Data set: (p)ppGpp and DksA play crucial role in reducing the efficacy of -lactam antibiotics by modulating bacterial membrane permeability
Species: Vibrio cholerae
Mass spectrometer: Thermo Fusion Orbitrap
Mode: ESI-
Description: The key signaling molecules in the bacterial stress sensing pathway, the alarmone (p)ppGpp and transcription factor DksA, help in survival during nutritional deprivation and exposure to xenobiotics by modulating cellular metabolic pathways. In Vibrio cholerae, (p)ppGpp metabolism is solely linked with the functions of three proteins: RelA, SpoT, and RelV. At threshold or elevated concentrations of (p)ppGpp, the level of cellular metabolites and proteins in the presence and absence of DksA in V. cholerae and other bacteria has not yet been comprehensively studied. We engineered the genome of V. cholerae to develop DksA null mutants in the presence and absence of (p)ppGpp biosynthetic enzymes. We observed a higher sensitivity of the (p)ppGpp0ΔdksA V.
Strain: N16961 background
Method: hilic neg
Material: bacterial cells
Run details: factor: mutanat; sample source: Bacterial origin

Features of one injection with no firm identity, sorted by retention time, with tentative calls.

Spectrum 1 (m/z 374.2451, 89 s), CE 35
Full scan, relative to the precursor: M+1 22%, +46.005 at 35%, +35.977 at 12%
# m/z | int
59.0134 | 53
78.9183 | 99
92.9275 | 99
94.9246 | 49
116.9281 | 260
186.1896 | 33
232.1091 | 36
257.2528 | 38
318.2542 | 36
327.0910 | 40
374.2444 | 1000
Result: Ion formula probably C21H32N3O3-. This scan alone may not settle the call.

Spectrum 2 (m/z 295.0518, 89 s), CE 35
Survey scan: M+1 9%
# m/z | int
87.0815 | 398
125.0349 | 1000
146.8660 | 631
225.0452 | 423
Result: Ion C10H14ClN2O6-, likely [M+Cl]- of C10H14N2O6; structure open. What was isolated is the M+2 isotope of that ion. Estimated probability 0.82.

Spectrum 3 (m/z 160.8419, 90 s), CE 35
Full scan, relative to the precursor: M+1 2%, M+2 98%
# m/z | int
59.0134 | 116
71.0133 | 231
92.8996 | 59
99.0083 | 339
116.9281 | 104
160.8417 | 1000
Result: Reads as inorganic or metal-containing ion. This scan alone may not settle the call. Estimated probability 0.78.

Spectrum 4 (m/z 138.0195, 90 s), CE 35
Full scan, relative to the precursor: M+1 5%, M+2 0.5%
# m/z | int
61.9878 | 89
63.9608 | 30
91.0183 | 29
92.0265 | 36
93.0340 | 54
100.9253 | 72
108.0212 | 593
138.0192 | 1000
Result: Composition C6H4NO3-; not identified further.

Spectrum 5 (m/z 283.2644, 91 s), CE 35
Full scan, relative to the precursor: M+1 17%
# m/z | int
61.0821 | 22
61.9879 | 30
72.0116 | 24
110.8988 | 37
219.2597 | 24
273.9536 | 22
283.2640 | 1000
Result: Ion formula probably C18H35O2-.

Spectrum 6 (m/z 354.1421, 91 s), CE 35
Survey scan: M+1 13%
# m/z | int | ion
59.0136 | 91 | C2H3O2-
162.0780 | 1000 | C7H8N5-
163.0814 | 43 | 
Result: Ion C14H20N5O6-, likely [M+CH3COO]- of C12H17N5O4; structure open. Estimated probability 0.75.
Chance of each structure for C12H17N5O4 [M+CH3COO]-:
  N6,N6-Dimethyladenosine, CN(C)c1ncnc2c1ncn2C1OC(CO)C(O)C1O 0.18
  n6-ethyladenosine, CCNc1ncnc2c1ncn2C1OC(CO)C(O)C1O 0.04
  something else 0.78

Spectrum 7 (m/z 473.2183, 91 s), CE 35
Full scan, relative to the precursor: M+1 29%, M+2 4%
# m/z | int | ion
59.0135 | 1000 | C2H3O2-
92.9276 | 42 | 
108.9013 | 40 | 
Result: Ion formula probably C26H33O8-. This scan alone may not settle the call. Estimated probability 0.71.

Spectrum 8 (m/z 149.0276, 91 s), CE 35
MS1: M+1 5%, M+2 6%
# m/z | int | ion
59.0135 | 1000 | C2H3O2- (loss of C3H6OS)
Result: Ion C5H9O3S-, likely [M-H]- of C5H10O3S; structure open. Estimated probability 0.74.

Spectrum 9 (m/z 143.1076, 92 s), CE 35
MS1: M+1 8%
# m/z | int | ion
59.0135 | 1000 | C2H3O2- (loss of C6H12)
143.1073 | 688 | C8H15O2- precursor
Result: Ion C8H15O2-, likely [M-H]- of C8H16O2; structure open. Estimated probability 0.76.
Chance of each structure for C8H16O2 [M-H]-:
  Hexyl acetate, CCCCCCOC(C)=O 0.25
  something else 0.75

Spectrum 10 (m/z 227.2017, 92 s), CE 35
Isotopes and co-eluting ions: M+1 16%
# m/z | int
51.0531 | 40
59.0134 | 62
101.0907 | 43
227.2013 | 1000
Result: Ion C14H27O2-, likely [M-H]- of C14H28O2; structure open.

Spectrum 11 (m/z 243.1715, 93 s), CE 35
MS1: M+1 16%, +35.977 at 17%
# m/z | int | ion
59.0135 | 1000 | C2H3O2-
92.9275 | 188 | 
94.9244 | 163 | 
130.0868 | 308 | C6H12NO2-
137.0588 | 46 | 
178.9994 | 41 | 
199.1811 | 165 | C11H23N2O- (loss of CO2)
243.1711 | 327 | C12H23N2O3- precursor
Result: Ion C12H23N2O3-, likely [M-H]- of C12H24N2O3; structure open. Estimated probability 0.70.

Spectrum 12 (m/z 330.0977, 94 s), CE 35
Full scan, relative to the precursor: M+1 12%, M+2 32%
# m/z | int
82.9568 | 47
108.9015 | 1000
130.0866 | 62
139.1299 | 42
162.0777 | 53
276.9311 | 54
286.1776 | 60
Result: Not annotated.

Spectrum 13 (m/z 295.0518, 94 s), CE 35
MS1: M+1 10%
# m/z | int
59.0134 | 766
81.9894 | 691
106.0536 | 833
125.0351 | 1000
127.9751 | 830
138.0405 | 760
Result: Ion C10H14ClN2O6-, likely [M+Cl]- of C10H14N2O6; structure open. What was isolated is the M+2 isotope of that ion. Estimated probability 0.81.

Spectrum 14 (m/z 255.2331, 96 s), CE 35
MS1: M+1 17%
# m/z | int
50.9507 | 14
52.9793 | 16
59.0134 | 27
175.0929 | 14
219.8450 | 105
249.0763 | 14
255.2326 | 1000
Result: Ion formula probably C16H31O2-.

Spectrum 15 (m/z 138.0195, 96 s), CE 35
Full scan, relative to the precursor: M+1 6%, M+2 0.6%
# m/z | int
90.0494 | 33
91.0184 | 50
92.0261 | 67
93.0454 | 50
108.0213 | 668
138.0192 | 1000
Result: Ion C6H4NO3-, likely [M-H]- of C6H5NO3; structure open.
